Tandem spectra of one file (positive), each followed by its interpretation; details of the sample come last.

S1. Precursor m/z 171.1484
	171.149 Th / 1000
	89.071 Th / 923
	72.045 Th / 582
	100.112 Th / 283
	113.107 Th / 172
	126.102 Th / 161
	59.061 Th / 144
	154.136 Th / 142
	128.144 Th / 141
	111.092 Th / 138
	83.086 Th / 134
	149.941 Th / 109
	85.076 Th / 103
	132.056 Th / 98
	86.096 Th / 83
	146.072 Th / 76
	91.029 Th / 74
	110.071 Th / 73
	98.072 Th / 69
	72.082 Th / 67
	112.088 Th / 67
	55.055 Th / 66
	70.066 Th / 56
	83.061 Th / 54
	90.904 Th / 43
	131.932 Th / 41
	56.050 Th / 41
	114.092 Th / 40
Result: [M+H]+ of C9H18N2O; best candidate, uncertain: 3-Cyclohexyl-1,1-dimethylurea, CN(C)C(=O)NC1CCCCC1. It comes off at 5.8 min.
Assigned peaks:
- 171.149 precursor
- 128.144 C8H18N+ (HNCO lost)
- 114.092 C6H12NO+ (C3H7N lost)
- 113.107 C6H13N2+ (C3H6O lost)
- 111.092 C6H11N2+ (C3H8O lost)
- 100.112 C6H14N+ (C3H5NO lost)
- 89.071 C3H9N2O+ (C6H10 lost)
- 86.096 C5H12N+ (C4H7NO lost)
- 85.076 C4H9N2+ (C5H10O lost)
- 83.086 C6H11+ (C3H8N2O lost)
- 83.061 C4H7N2+ (C5H12O lost)
- 72.082 C4H10N+ (C5H9NO lost)
- 72.045 C3H6NO+ (C6H13N lost)
- 70.066 C4H8N+ (C5H11NO lost)
- 59.061 C2H7N2+ (C7H12O lost)
- 56.050 C3H6N+ (C6H13NO lost)
- 55.055 C4H7+ (C5H12N2O lost)
Structure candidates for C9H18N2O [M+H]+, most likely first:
- 3-Cyclohexyl-1,1-dimethylurea, CN(C)C(=O)NC1CCCCC1: 0.63
- not listed: 0.37

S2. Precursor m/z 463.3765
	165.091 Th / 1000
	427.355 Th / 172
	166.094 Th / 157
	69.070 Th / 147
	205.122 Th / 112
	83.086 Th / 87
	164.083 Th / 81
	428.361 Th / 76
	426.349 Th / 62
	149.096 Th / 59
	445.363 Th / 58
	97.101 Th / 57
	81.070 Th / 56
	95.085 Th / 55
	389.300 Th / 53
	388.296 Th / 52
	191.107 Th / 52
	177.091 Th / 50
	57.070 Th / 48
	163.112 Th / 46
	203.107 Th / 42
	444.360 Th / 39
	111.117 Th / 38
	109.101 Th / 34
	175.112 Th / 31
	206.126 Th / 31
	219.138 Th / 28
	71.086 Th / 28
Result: [M+H]+ of C29H50O4; a weak lead is Cc1c(C)c2c(c(C)c1O)CCC(C)(CCCC(C)CCCC(C)(O)CCCC(C)(C)O)O2 or something close to it. Likely class: Prenol lipids. It comes off at 5.8 min.
Assigned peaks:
- 427.355 C29H47O2+ (2 H2O lost)
- 205.122 C13H17O2+
- 203.107 C13H15O2+
- 191.107 C12H15O2+
- 177.091 C11H13O2+
- 165.091 C10H13O2+
- 163.112 C11H15O+
- 149.096 C10H13O+
- 97.101 C7H13+
- 95.085 C7H11+
- 83.086 C6H11+
- 81.070 C6H9+
- 69.070 C5H9+
- 57.070 C4H9+
Structure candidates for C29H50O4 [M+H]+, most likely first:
- Cc1c(C)c2c(c(C)c1O)CCC(C)(CCCC(C)CCCC(C)(O)CCCC(C)(C)O)O2: 0.15
- Cc1c(C)c2c(c(C)c1O)CCC(C)(CCCC(C)CC(O)CC(C)CCCC(C)(C)O)O2: 0.05
- not listed: 0.80

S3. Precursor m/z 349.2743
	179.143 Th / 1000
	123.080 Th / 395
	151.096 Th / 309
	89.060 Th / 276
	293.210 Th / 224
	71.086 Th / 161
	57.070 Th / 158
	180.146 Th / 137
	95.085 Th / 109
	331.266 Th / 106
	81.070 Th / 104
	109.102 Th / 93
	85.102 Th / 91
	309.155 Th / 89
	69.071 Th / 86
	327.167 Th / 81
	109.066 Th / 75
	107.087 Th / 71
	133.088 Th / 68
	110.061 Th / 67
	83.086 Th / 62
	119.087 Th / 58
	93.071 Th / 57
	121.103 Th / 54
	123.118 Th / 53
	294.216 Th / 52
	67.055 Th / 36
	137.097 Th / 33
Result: Precursor loses H2O to 331.266. Small ions: 123.118 C9H15+, 110.061 C6H8NO+, 109.102 C8H13+, 109.066 C7H9O+, 107.087 C8H11+, 95.085 C7H11+, 93.071 C7H9+, 89.060 C4H9O2+, 85.102 C6H13+, 83.086 C6H11+, 81.070 C6H9+, 71.086 C5H11+, 69.071 C5H9+, 57.070 C4H9+. Commonly read as 89.060 (polyethylene glycol unit), though other structures fit. It comes off at 5.7 min.

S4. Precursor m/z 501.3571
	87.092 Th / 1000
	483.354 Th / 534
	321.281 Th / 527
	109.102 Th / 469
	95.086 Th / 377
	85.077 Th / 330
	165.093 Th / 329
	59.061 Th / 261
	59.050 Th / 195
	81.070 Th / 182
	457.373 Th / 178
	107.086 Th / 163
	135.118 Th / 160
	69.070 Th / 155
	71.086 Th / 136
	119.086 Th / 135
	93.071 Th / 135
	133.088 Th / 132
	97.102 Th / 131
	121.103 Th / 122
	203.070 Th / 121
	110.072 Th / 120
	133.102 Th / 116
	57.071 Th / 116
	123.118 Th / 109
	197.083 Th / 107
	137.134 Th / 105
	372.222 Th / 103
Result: Small ions: 133.102 C10H13+, 123.118 C9H15+, 119.086 C9H11+, 109.102 C8H13+, 107.086 C8H11+, 97.102 C7H13+, 95.086 C7H11+, 93.071 C7H9+, 87.092 C4H11N2+, 85.077 C4H9N2+, 81.070 C6H9+, 71.086 C5H11+, 69.070 C5H9+, 59.061 C2H7N2+, 59.050 C3H7O+, 57.071 C4H9+. It comes off at 5.7 min.

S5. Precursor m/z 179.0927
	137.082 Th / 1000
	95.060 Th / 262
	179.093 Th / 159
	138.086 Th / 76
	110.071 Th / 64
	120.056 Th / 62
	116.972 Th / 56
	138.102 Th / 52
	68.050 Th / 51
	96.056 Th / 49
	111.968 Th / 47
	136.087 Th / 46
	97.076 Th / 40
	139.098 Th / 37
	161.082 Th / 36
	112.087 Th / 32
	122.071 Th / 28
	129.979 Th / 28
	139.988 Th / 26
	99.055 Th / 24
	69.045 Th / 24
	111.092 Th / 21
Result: Likely formula C8H10N4O ([M+H]+, ion C8H11N4O+). It comes off at 5.8 min.
Assigned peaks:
- 179.093 precursor
- 137.082 C6H9N4+ (C2H2O lost)
- 136.087 C7H10N3+ (HNCO lost)
- 120.056 C6H6N3+ (C2H5NO lost)
- 110.071 C5H8N3+ (C3H3NO lost)
- 97.076 C5H9N2+ (C3H2N2O lost)
- 96.056 C4H6N3+ (C4H5NO lost)
- 95.060 C5H7N2+ (C3H4N2O lost)
- 68.050 C4H6N+ (C4H5N3O lost)

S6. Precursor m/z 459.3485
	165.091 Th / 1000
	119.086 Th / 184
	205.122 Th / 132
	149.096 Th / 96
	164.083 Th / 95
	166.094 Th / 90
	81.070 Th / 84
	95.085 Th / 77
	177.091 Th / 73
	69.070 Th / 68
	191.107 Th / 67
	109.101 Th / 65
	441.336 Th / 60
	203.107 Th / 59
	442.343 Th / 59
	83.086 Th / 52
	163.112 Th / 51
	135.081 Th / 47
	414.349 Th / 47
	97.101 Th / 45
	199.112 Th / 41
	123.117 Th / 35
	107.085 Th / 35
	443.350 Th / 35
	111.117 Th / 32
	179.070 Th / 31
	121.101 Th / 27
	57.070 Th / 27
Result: Likely formula C29H46O4 ([M+H]+, ion C29H47O4+). Likely class: Prenol lipids. It comes off at 5.8 min.
Assigned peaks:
- 441.336 C29H45O3+ (H2O lost)
- 205.122 C13H17O2+
- 203.107 C13H15O2+
- 199.112 C14H15O+
- 191.107 C12H15O2+
- 177.091 C11H13O2+
- 165.091 C10H13O2+
- 163.112 C11H15O+
- 149.096 C10H13O+
- 135.081 C9H11O+
- 119.086 C9H11+
- 109.101 C8H13+
- 97.101 C7H13+
- 95.085 C7H11+
- 83.086 C6H11+
- 81.070 C6H9+
- 69.070 C5H9+
Structure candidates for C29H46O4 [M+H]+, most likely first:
- CC(=CCCC(C)CCCC(C)CCCC1(C)CCc2c(C)c(O)c(C)c(C)c2O1)C(=O)O (in silico): 0.09
- Cc1c(C)c2c(c(C=O)c1O)CCC(C)(C(=O)CCC(C)CCCC(C)CCCC(C)C)O2: 0.07
- Cc1c(C)c2c(c(C)c1OCCCCC(=O)O)CCC(C)(C=CCC(C)CCCC(C)C)O2: 0.04
- not listed: 0.80

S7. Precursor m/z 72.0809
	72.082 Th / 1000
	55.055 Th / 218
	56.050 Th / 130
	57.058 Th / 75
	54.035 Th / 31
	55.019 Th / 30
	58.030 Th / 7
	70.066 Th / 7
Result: Likely formula C4H9N ([M+H]+, ion C4H10N+). It comes off at 5.8 min.
Assigned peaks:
- 72.082 precursor
- 56.050 C3H6N+ (CH4 lost)
- 55.055 C4H7+ (NH3 lost)
Structure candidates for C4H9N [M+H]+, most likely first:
- Pyrrolidine, C1CCNC1: 0.26
- 3-Buten-1-amine, C=CCCN: 0.08
- cyclopropyl(methanidyl)azanium, [CH2-][NH2+]C1CC1: 0.03
- not listed: 0.63

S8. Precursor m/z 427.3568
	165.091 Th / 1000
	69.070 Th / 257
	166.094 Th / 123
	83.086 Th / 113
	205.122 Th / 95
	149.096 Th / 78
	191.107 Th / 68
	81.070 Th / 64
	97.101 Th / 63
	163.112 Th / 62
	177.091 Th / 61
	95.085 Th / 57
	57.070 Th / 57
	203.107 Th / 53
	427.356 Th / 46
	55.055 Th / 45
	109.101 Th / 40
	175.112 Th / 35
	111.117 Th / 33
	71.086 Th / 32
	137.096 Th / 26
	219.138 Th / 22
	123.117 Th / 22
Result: Likely formula C29H46O2 ([M+H]+, ion C29H47O2+). Likely class: Prenol lipids. It comes off at 5.8 min.
Assigned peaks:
- 427.356 precursor
- 205.122 C13H17O2+
- 203.107 C13H15O2+
- 191.107 C12H15O2+
- 177.091 C11H13O2+
- 165.091 C10H13O2+
- 163.112 C11H15O+
- 149.096 C10H13O+
- 97.101 C7H13+
- 95.085 C7H11+
- 83.086 C6H11+
- 81.070 C6H9+
- 69.070 C5H9+
- 57.070 C4H9+
- 55.055 C4H7+
Structure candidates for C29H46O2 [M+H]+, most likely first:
- CC(C)=CCCC(C)=CCCC(C)CCCC1(C)CCc2c(C)c(O)c(C)c(C)c2O1: 0.49
- not listed: 0.51

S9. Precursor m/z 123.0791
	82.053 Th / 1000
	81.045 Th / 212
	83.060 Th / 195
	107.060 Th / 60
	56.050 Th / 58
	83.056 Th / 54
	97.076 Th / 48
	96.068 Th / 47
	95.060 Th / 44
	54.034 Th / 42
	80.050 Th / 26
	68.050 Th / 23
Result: Small ions: 107.060 C6H7N2+, 83.060 C4H7N2+, 81.045 C4H5N2+, 56.050 C3H6N+. It comes off at 5.7 min.

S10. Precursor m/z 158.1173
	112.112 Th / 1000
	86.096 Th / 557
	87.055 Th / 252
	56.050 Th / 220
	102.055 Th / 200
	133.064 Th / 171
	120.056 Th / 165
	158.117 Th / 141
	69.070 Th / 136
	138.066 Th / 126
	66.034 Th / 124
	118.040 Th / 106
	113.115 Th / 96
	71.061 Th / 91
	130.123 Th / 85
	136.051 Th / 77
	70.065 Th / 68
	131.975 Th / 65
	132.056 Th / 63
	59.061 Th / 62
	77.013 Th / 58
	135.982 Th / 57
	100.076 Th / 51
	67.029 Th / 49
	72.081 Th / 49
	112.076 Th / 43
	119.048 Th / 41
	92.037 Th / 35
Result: Likely formula C8H15NO2 ([M+H]+, ion C8H16NO2+). It comes off at 5.8 min.
Assigned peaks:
- 158.117 precursor
- 130.123 C7H16NO+ (CO lost)
- 112.112 C7H14N+ (CH2O2 lost)
- 112.076 C6H10NO+ (C2H6O lost)
- 102.055 C4H8NO2+ (C4H8 lost)
- 100.076 C5H10NO+ (C3H6O lost)
- 86.096 C5H12N+ (C3H4O2 lost)
- 72.081 C4H10N+ (C4H6O2 lost)
- 70.065 C4H8N+ (C4H8O2 lost)
- 69.070 C5H9+ (C3H7NO2 lost)
- 66.034 C4H4N+ (C4H12O2 lost)
- 56.050 C3H6N+ (C5H10O2 lost)
Structure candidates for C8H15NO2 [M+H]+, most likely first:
- 2-methyl-4-(2-methylpropyl)-1,3-oxazolidin-5-one, CC(C)CC1NC(C)OC1=O: 0.19
- not listed: 0.81

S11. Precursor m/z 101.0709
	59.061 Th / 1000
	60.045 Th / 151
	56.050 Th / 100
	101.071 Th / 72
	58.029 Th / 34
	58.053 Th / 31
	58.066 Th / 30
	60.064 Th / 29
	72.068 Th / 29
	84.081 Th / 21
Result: Likely formula C4H8N2O ([M+H]+, ion C4H9N2O+). It comes off at 5.7 min.
Assigned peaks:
- 101.071 precursor
- 60.045 C2H6NO+ (C2H3N lost)
- 59.061 C2H7N2+ (C2H2O lost)
- 56.050 C3H6N+ (CH3NO lost)

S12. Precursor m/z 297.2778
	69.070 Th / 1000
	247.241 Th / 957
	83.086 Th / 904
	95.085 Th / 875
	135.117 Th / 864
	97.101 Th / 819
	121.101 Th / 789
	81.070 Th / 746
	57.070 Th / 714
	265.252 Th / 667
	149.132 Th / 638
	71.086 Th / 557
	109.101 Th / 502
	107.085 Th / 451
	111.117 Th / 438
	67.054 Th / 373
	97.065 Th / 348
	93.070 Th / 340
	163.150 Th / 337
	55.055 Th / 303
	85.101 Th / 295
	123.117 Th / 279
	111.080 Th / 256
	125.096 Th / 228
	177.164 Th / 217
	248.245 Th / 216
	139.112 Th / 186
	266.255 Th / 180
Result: Tentatively the lipid FA 18:1 methyl ester (C19H36O2, [M+H]+). It comes off at 5.8 min.
Assigned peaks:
- 265.252 C18H33O+ (CH4O lost)
- 247.241 C18H31+ (CH6O2 lost)
- 149.132 C11H17+ (C8H20O2 lost)
- 139.112 C9H15O+ (C10H22O lost)
- 135.117 C10H15+ (C9H22O2 lost)
- 125.096 C8H13O+ (C11H24O lost)
- 123.117 C9H15+ (C10H22O2 lost)
- 121.101 C9H13+ (C10H24O2 lost)
- 111.117 C8H15+ (C11H22O2 lost)
- 111.080 C7H11O+ (C12H26O lost)
- 109.101 C8H13+ (C11H24O2 lost)
- 107.085 C8H11+ (C11H26O2 lost)
- 97.101 C7H13+
- 97.065 C6H9O+
- 95.085 C7H11+
- 93.070 C7H9+
- 85.101 C6H13+
- 83.086 C6H11+
- 81.070 C6H9+
- 71.086 C5H11+
- 69.070 C5H9+
- 67.054 C5H7+
- 57.070 C4H9+
- 55.055 C4H7+

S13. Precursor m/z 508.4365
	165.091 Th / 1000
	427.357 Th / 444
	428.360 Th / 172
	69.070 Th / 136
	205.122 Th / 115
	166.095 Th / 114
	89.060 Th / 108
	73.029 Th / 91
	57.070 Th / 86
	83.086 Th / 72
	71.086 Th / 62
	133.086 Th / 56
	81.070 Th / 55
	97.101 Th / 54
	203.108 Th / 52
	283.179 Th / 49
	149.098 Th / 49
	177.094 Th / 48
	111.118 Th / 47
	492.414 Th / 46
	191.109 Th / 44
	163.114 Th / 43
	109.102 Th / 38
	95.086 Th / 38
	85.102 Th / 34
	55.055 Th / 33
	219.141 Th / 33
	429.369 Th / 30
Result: Likely formula C31H54O4 ([M+NH4]+, ion C31H58NO4+). Likely class: Prenol lipids. It comes off at 5.8 min.
Assigned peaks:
- 427.357 C29H47O2+ (C2H11NO2 lost)
- 205.122 C13H17O2+
- 203.108 C13H15O2+
- 165.091 C10H13O2+
- 97.101 C7H13+
- 83.086 C6H11+
- 81.070 C6H9+
- 73.029 C3H5O2+
- 71.086 C5H11+
- 69.070 C5H9+
- 57.070 C4H9+

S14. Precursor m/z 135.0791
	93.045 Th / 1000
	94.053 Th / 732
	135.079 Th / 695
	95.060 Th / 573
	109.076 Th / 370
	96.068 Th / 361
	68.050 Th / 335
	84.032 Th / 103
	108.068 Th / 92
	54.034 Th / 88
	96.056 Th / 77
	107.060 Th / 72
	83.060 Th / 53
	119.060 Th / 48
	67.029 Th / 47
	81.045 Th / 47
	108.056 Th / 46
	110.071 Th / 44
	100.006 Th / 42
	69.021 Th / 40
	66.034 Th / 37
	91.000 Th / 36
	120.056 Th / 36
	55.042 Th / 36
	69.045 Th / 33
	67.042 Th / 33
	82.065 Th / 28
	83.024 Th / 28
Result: Small ions: 95.060 C5H7N2+, 93.045 C5H5N2+, 68.050 C4H6N+. It comes off at 5.7 min.

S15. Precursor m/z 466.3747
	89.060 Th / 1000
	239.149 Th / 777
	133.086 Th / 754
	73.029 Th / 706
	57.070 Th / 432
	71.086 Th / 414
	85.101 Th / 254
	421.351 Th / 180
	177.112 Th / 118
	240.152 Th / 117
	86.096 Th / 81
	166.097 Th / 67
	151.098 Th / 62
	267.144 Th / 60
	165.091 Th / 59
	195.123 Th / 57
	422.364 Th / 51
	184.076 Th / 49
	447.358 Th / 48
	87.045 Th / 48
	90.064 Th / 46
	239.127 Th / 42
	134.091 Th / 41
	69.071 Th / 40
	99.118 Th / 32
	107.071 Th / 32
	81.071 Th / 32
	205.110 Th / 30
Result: Likely formula C24H48O7 ([M+NH4]+, ion C24H52NO7+). Likely class: Carboxylic acids and derivatives. This scan alone may not settle the call. It comes off at 5.7 min.
Assigned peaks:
- 421.351 C23H49O6+ (CH3NO lost)
- 267.144 C11H23O7+ (C13H29N lost)
- 239.149 C10H23O6+
- 239.127 C13H19O4+
- 195.123 C8H19O5+
- 165.091 C10H13O2+
- 87.045 C4H7O2+
- 85.101 C6H13+
- 73.029 C3H5O2+
- 71.086 C5H11+
- 69.071 C5H9+
- 57.070 C4H9+
Structure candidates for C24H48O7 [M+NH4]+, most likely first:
- CCCCCCCCCCCCCC(=O)OCCOCCOCCOCCOCCO: 0.06
- CCCCCCCCCCCCCOCCOCCOCCOCCOCCOC=O (in silico): 0.05
- CCCCCCCCCCCCOCCOCCOCCOCCOCCOC(C)=O: 0.03
- not listed: 0.86

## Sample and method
Organism or sample type: Mus musculus
Mass spectrometer: Q-Exactive
Preparation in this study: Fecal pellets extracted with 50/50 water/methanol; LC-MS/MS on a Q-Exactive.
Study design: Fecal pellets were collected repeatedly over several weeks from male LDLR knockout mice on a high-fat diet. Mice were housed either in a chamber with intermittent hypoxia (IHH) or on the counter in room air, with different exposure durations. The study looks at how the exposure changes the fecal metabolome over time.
Sample metadata: latitude and longitude as deposited: 32.84 N, 117.26 W; extract: 50/50 water/methanol; dose: 4 weeks; cage: 9; medium: high-fat diet; treatment: intermittent hypoxia (IHH); genotype: LDLR knockout; material: feces; time: collection 6; setting: In chamber
Dataset: Mouse Fecal Metabolites
